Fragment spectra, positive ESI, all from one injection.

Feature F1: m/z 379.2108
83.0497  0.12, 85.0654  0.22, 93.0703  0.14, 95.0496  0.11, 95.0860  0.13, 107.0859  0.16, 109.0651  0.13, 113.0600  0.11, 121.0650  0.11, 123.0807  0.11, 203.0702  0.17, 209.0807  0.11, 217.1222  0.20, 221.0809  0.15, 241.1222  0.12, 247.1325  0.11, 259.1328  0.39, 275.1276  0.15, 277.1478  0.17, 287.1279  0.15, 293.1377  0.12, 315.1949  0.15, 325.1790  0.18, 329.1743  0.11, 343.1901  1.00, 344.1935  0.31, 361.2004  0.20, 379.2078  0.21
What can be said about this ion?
Best ion formula, uncertain: C21H31O6+. It comes off at 249 s.
Fragment ions: 83.0497: C5H7O+; 85.0654: C5H9O+; 93.0703: C7H9+; 95.0496: C6H7O+; 95.0860: C7H11+; 107.0859: C8H11+; 109.0651: C7H9O+; 113.0600: C6H9O2+; 121.0650: C8H9O+; 203.0702: C12H11O3+; 209.0807: C11H13O4+; 217.1222: C14H17O2+; 221.0809: C12H13O4+; 247.1325: C15H19O3+; 259.1328: C16H19O3+; 275.1276: C16H19O4+; 293.1377: C16H21O5+ loss of C5H10O; 315.1949: C20H27O3+ loss of CH2O2 + H2O; 325.1790: C21H25O3+ loss of 3 H2O; 329.1743: C20H25O4+ loss of CH6O2; 343.1901: C21H27O4+ loss of 2 H2O; 361.2004: C21H29O5+ loss of H2O; 379.2078: C21H31O6+ precursor

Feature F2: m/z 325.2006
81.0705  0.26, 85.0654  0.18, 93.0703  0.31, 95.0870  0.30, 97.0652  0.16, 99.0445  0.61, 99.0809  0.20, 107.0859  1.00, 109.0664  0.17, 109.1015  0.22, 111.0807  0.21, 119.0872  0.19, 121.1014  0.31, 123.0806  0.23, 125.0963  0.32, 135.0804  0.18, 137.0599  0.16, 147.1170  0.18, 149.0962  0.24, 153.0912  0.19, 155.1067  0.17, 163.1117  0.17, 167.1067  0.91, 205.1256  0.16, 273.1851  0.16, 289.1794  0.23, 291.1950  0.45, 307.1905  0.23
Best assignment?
Tentatively the lipid FA 18:4;O3 (C18H28O5, [M+H]+). It comes off at 249 s.
Fragment ions: 81.0705: C6H9+; 85.0654: C5H9O+; 93.0703: C7H9+; 97.0652: C6H9O+; 99.0445: C5H7O2+; 99.0809: C6H11O+; 107.0859: C8H11+; 109.1015: C8H13+; 111.0807: C7H11O+; 137.0599: C8H9O2+; 147.1170: C11H15+; 149.0962: C10H13O+; 153.0912: C9H13O2+; 155.1067: C9H15O2+; 163.1117: C11H15O+; 167.1067: C10H15O2+; 289.1794: C18H25O3+ loss of 2 H2O; 307.1905: C18H27O4+ loss of H2O

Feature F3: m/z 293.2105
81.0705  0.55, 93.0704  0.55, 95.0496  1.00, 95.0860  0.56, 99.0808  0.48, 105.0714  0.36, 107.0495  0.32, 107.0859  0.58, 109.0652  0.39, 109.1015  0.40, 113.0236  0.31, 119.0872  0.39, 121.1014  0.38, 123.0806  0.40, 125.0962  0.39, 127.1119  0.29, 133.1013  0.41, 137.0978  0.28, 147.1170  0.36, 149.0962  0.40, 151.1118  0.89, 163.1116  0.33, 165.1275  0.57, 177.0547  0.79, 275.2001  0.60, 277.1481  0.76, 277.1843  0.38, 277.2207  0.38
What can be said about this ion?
Neutral losses: H2O to 275.2001. By mass alone: 165.1275 C11H17O+, 151.1118 C10H15O+, 149.0962 C10H13O+, 147.1170 C11H15+, 127.1119 C8H15O+, 113.0236 C5H5O3+, 109.1015 C8H13+, 109.0652 C7H9O+, 107.0859 C8H11+, 107.0495 C7H7O+, 99.0808 C6H11O+, 95.0860 C7H11+, 95.0496 C6H7O+, 93.0704 C7H9+, 81.0705 C6H9+. It comes off at 252 s.

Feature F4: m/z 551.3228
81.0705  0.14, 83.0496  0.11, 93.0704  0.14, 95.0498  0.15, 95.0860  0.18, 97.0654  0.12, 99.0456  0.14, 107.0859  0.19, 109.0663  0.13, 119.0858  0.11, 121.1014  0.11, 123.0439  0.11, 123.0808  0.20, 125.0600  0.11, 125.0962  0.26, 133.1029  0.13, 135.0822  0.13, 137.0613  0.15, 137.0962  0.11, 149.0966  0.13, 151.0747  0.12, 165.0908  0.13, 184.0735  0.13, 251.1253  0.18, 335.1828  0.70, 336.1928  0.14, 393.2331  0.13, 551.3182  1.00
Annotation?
By mass alone: 149.0966 C10H13O+, 137.0962 C9H13O+, 125.0600 C7H9O2+, 119.0858 C9H11+, 107.0859 C8H11+, 97.0654 C6H9O+, 95.0860 C7H11+, 95.0498 C6H7O+, 93.0704 C7H9+, 83.0496 C5H7O+, 81.0705 C6H9+. It comes off at 251 s.

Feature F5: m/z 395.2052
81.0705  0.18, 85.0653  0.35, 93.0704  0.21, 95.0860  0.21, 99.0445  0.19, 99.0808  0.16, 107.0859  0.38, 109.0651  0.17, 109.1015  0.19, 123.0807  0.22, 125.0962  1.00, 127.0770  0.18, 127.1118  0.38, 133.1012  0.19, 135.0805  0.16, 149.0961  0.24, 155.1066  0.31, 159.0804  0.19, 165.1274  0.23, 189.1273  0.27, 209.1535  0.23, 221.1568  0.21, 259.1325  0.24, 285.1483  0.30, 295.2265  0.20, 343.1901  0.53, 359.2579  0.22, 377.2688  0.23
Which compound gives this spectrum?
Best ion formula, uncertain: C19H32NaO7+. Another ion of the same compound would help confirm this. It comes off at 253 s.
Fragment ions: 81.0705: C6H9+; 85.0653: C5H9O+; 93.0704: C7H9+; 95.0860: C7H11+; 99.0445: C5H7O2+; 99.0808: C6H11O+; 107.0859: C8H11+; 109.0651: C7H9O+; 109.1015: C8H13+; 127.1118: C8H15O+; 149.0961: C10H13O+; 155.1066: C9H15O2+; 159.0804: C11H11O+; 165.1274: C11H17O+; 189.1273: C13H17O+; 209.1535: C13H21O2+; 259.1325: C16H19O3+; 285.1483: C18H21O3+

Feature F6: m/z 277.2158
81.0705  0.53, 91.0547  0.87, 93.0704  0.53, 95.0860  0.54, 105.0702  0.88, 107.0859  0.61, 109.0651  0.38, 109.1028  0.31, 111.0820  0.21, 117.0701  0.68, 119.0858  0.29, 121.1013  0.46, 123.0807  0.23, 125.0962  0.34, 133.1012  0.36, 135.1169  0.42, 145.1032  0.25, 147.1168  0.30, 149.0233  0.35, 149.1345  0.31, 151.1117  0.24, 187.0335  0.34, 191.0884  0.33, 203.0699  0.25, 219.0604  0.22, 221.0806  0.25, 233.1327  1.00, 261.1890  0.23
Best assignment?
By mass alone: 151.1117 C10H15O+, 147.1168 C11H15+, 135.1169 C10H15+, 119.0858 C9H11+, 117.0701 C9H9+, 109.0651 C7H9O+, 107.0859 C8H11+, 105.0702 C8H9+, 95.0860 C7H11+, 93.0704 C7H9+, 91.0547 C7H7+, 81.0705 C6H9+. Often a marker: 91.0547 (benzyl or tropylium); isomers are possible. It comes off at 249 s.

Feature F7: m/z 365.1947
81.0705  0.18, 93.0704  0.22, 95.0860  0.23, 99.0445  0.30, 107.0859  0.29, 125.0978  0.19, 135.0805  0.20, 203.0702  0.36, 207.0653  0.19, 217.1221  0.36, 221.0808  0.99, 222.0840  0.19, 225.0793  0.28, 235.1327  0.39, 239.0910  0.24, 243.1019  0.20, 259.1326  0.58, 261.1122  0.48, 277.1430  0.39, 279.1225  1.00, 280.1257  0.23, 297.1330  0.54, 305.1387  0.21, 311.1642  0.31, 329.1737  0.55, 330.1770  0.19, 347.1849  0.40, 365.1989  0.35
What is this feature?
C20H29O6+; most likely C20H28O6 as [M+H]+. No structure assigned. It comes off at 253 s.
Fragment ions: 81.0705: C6H9+; 93.0704: C7H9+; 95.0860: C7H11+; 99.0445: C5H7O2+; 107.0859: C8H11+; 203.0702: C12H11O3+; 207.0653: C11H11O4+; 217.1221: C14H17O2+; 221.0808: C12H13O4+; 235.1327: C14H19O3+; 239.0910: C12H15O5+; 259.1326: C16H19O3+; 261.1122: C15H17O4+; 277.1430: C16H21O4+ loss of C4H8O2; 279.1225: C15H19O5+ loss of C5H10O; 297.1330: C15H21O6+ loss of C5H8; 305.1387: C17H21O5+ loss of C3H8O; 311.1642: C20H23O3+ loss of 3 H2O; 329.1737: C20H25O4+ loss of 2 H2O; 347.1849: C20H27O5+ loss of H2O; 365.1989: C20H29O6+ precursor

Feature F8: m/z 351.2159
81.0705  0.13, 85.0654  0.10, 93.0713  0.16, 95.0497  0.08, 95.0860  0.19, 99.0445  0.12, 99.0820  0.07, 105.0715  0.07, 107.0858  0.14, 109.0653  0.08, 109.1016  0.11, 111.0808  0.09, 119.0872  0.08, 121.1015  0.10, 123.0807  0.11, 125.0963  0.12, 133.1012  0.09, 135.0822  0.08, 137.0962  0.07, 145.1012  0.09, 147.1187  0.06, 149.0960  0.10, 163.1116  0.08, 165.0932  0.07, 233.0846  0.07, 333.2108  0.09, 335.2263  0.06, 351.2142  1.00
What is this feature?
Best ion formula, uncertain: C18H32NaO5+. It comes off at 253 s.
Fragment ions: 81.0705: C6H9+; 85.0654: C5H9O+; 95.0497: C6H7O+; 95.0860: C7H11+; 99.0445: C5H7O2+; 107.0858: C8H11+; 109.0653: C7H9O+; 109.1016: C8H13+; 111.0808: C7H11O+; 137.0962: C9H13O+; 145.1012: C11H13+; 149.0960: C10H13O+; 163.1116: C11H15O+; 351.2142: C18H32NaO5+ precursor

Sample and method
Listed for the study as a whole: Homo sapiens, environmental samples
Acquired on: Orbitrap (Q-Exactive)
Preparation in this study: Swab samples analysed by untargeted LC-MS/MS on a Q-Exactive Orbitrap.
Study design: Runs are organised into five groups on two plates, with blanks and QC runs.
Sample metadata: material: swab
MassIVE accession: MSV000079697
